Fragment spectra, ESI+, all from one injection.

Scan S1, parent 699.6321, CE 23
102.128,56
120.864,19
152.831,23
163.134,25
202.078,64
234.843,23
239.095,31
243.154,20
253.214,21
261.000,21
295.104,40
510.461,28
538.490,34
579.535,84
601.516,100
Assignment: Composition C42H84NO6+; not identified further. The selected precursor is its M+1 isotope peak. The spectrum may be mixed. tR 778 s.

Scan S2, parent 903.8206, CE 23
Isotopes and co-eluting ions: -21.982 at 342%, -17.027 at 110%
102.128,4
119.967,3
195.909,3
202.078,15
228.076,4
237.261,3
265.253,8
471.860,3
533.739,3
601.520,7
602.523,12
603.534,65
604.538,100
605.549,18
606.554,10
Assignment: Composition C57H108NO6+; not identified further. The selected precursor is its M+1 isotope peak. tR 778 s.

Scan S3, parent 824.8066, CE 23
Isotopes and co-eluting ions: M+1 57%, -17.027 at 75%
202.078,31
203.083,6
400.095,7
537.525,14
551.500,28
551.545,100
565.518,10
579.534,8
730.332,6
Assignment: Composition C52H106NO5+; not identified further. tR 779 s.

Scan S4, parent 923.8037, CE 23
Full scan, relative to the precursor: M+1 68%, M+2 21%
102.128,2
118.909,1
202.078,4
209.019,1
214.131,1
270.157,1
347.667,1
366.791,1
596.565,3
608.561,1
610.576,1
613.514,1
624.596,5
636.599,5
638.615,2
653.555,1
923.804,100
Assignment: Composition C58H108NaO6+; not identified further. Another ion of the same compound would help confirm this. tR 779 s.

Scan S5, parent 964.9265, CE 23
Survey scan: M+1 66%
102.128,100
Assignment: Tentative composition C61H122NO6+. tR 779 s.

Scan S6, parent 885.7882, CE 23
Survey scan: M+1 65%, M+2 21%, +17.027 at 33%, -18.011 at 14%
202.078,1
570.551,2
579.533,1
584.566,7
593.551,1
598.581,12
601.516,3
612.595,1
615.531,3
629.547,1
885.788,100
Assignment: Composition C55H106NaO6+; not identified further. tR 779 s.

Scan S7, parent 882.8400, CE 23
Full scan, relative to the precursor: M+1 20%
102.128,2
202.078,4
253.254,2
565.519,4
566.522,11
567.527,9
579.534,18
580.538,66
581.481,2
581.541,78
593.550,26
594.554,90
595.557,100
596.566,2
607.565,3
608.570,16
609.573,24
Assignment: Tentative composition C55H110NO6+. The selected precursor is its M+2 isotope peak. tR 780 s.

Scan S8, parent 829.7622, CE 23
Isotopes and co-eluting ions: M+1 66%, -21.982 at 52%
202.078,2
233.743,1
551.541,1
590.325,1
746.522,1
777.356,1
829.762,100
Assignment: Composition C52H102NaO5+; not identified further. Another ion of the same compound would help confirm this. tR 780 s.

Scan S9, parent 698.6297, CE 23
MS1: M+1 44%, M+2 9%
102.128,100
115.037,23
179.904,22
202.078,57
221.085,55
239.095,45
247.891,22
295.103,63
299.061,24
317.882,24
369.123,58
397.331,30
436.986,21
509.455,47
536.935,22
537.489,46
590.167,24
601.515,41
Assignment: Composition C42H84NO6+; not identified further. This scan alone may not settle the call. tR 781 s.

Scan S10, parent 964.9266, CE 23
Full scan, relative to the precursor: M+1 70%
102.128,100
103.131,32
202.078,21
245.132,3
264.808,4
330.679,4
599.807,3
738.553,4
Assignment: Tentative composition C61H122NO6+. Class: Glycerolipids. tR 781 s.

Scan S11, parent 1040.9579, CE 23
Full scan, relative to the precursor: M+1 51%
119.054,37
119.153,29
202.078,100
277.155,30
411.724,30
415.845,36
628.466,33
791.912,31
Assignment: Tentative composition C67H126NO6+. tR 782 s.

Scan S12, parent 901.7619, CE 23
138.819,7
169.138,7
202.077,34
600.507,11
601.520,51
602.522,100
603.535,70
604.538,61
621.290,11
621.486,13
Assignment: Tentative composition C55H106KO6+. Another ion of the same compound would help confirm this. The spectrum may be mixed. tR 783 s.

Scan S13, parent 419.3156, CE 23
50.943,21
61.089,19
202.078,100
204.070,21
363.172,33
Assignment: Tentative composition C26H43O4+. The spectrum may be mixed. tR 783 s.

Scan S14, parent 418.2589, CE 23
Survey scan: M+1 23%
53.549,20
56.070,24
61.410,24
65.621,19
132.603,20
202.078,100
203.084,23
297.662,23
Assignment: Tentative composition C24H36NO5+. Another ion of the same compound would help confirm this. Much of the strong signal is not assigned to this ion. tR 783 s.

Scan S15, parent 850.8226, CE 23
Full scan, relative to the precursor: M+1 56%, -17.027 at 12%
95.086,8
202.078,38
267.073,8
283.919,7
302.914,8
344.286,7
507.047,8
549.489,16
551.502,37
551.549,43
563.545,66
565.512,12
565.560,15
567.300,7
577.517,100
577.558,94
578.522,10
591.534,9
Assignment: Tentative composition C54H108NO5+. tR 783 s.

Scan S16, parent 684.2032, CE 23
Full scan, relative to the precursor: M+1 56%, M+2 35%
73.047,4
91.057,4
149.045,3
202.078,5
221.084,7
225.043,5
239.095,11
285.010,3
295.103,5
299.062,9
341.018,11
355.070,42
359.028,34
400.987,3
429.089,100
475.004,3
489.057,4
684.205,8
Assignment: Likely siloxane background ion. tR 784 s.

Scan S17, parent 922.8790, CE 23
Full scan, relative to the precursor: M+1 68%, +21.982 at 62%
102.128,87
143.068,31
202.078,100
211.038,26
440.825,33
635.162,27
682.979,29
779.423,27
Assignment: Tentative composition C58H116NO6+. tR 784 s.

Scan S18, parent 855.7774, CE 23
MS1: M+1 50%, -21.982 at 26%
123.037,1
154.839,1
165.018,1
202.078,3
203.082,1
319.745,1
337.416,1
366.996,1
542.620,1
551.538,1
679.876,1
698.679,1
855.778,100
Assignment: Tentative composition C54H104NaO5+. Another ion of the same compound would help confirm this. tR 784 s.

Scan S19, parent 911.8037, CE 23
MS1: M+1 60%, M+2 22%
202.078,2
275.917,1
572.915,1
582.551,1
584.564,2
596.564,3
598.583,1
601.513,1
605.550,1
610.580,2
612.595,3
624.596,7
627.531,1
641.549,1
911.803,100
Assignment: Tentative composition C57H108NaO6+. tR 784 s.

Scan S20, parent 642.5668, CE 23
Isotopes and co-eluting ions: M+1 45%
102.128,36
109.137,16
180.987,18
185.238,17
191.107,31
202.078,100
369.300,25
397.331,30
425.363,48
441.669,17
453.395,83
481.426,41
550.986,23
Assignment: Composition C38H76NO6+; not identified further. tR 785 s.
Peak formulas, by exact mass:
m/z 481.426 C30H57O4+ (loss of C8H19NO2)
m/z 453.395 C28H53O4+ (loss of C10H23NO2)
m/z 425.363 C26H49O4+
m/z 397.331 C24H45O4+
m/z 369.300 C22H41O4+
m/z 191.107 C12H15O2+

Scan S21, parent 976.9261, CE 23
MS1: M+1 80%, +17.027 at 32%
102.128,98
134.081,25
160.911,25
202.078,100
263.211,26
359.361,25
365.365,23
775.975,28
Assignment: Tentative composition C62H122NO6+. tR 785 s.

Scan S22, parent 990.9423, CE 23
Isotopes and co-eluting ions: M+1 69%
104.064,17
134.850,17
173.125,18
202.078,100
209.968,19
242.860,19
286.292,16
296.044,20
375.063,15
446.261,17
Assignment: Tentative composition C63H124NO6+. tR 786 s.

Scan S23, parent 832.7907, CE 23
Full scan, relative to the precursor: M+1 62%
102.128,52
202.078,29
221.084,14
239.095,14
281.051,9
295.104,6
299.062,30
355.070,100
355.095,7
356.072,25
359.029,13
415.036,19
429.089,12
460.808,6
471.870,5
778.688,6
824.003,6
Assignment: Likely siloxane background ion. tR 786 s.

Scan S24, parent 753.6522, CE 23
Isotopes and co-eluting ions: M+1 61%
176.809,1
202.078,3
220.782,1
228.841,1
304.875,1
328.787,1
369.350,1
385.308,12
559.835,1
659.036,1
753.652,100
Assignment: A weak lead: CE 24:3, C51H86O2, [M+Na]+. This scan alone may not settle the call. tR 786 s.
Peak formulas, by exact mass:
m/z 753.652 precursor
m/z 385.308 C24H42NaO2+

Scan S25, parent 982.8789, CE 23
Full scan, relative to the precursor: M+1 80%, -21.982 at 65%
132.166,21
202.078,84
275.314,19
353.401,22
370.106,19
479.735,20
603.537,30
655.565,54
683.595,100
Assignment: Tentative composition C63H116NO6+. tR 787 s.
Peak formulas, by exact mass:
m/z 683.595 C45H79O4+
m/z 655.565 C43H75O4+

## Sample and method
Organism: Homo sapiens
Acquired on: Thermo Orbitrap Exploris 240
Study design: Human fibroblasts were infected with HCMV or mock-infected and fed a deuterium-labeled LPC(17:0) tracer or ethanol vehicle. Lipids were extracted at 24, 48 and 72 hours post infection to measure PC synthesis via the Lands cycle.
Material: cultured fibroblast cells
Strain: HFF-hTERT fibroblasts
Treatment: HCMV infection (TB40/E-GFP)
Time: 24 hours post infection
Study: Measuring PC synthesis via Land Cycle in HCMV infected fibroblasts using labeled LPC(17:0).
